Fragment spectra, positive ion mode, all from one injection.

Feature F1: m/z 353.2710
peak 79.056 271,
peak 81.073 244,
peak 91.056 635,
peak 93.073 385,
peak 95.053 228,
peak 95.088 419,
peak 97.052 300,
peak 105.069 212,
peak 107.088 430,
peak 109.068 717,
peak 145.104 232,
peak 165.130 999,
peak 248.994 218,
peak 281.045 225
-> Best ion formula, uncertain: C21H37O4+. Some main peaks are unassigned, so the spectrum may be mixed. RT = 9.4 min

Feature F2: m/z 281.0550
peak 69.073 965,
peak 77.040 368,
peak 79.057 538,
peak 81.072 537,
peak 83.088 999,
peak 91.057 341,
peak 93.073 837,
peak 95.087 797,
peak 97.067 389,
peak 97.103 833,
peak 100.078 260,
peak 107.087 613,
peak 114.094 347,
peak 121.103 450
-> Not annotated. RT = 9.4 min

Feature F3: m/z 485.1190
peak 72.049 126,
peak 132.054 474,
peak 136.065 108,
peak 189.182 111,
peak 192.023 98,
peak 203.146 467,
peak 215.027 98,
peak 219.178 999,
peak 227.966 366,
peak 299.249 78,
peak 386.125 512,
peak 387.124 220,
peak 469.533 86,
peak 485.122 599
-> Not annotated. RT = 8.7 min

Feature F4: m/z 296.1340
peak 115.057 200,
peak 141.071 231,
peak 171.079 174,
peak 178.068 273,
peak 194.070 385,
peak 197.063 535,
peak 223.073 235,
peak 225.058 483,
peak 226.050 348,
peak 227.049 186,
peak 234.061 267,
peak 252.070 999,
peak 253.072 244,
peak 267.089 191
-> Not annotated. RT = 9.0 min

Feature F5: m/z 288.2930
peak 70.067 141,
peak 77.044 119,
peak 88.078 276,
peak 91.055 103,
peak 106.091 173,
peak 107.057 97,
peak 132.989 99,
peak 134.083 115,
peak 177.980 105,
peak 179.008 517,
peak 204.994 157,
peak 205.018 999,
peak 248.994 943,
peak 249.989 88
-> Best ion formula, uncertain: C17H38NO2+. This scan alone may not settle the call. Some main peaks are unassigned, so the spectrum may be mixed. RT = 9.4 min

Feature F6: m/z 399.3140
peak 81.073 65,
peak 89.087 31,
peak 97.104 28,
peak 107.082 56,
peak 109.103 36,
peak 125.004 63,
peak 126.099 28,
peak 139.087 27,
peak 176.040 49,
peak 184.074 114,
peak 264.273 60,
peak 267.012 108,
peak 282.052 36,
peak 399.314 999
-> By mass alone: 139.087 C7H11N2O+, 107.082 C3H11N2O2+. RT = 8.4 min

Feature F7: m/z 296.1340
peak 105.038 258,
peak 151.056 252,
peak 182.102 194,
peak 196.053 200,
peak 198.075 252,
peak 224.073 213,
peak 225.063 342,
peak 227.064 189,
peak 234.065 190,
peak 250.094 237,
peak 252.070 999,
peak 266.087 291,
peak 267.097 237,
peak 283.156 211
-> Ranked ion formulas (unconfirmed): C15H22NO3S+ 0.13. RT = 9.0 min

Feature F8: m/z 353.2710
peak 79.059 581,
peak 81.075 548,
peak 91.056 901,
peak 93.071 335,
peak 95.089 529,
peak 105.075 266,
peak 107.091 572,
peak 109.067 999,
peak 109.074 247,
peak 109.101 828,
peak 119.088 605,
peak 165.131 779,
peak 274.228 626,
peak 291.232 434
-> Best ion formula, uncertain: C21H37O4+. Some main peaks are unassigned, so the spectrum may be mixed. RT = 9.4 min

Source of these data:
Acquired on: Xevo G2 Q-Tof
Preparation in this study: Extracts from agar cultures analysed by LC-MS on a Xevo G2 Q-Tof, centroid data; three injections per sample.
Medium: PDA
Run type: medium control
Study: Cocultivos B. velezensis contra patogenos B. glumae, G. graminis y R. solani
